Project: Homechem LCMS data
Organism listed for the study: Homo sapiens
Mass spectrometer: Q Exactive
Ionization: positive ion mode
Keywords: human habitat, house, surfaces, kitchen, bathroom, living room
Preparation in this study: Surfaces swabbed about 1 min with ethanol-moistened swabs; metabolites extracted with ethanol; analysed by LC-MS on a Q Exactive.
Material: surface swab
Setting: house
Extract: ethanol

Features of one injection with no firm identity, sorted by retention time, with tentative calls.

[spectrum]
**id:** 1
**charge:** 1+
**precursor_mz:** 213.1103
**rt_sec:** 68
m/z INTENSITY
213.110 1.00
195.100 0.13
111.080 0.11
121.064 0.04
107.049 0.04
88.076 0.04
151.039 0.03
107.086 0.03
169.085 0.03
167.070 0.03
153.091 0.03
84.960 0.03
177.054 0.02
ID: Ion formula probably C9H18NaO4+. A better scan would help confirm this.

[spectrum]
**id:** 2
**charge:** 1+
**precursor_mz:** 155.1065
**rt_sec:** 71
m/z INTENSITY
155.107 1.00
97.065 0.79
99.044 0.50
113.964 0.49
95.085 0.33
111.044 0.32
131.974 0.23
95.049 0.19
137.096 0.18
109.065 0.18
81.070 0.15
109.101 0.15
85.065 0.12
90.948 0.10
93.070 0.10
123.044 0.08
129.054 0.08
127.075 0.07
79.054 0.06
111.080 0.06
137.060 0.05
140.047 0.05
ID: C9H15O2+; most likely C9H14O2 as [M+H]+. No structure assigned.
Annotated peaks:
  m/z 155.107 C9H15O2+ precursor
  m/z 137.096 C9H13O+
  m/z 127.075 C7H11O2+
  m/z 111.080 C7H11O+
  m/z 111.044 C6H7O2+
  m/z 109.101 C8H13+
  m/z 109.065 C7H9O+
  m/z 99.044 C5H7O2+
  m/z 97.065 C6H9O+
  m/z 95.085 C7H11+
  m/z 95.049 C6H7O+
  m/z 93.070 C7H9+
  m/z 85.065 C5H9O+
  m/z 81.070 C6H9+
  m/z 79.054 C6H7+

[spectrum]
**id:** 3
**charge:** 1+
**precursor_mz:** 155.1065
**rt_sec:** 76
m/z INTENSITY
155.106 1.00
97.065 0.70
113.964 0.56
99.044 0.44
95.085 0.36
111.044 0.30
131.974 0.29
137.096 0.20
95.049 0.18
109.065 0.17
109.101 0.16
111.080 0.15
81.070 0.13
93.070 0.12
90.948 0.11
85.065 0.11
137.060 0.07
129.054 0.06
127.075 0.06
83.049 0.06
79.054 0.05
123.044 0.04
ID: C9H15O2+; most likely C9H14O2 as [M+H]+. No structure assigned.
Annotated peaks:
  m/z 155.106 C9H15O2+ precursor
  m/z 137.096 C9H13O+
  m/z 127.075 C7H11O2+
  m/z 111.080 C7H11O+
  m/z 111.044 C6H7O2+
  m/z 109.101 C8H13+
  m/z 109.065 C7H9O+
  m/z 99.044 C5H7O2+
  m/z 97.065 C6H9O+
  m/z 95.085 C7H11+
  m/z 95.049 C6H7O+
  m/z 93.070 C7H9+
  m/z 85.065 C5H9O+
  m/z 83.049 C5H7O+
  m/z 81.070 C6H9+
  m/z 79.054 C6H7+
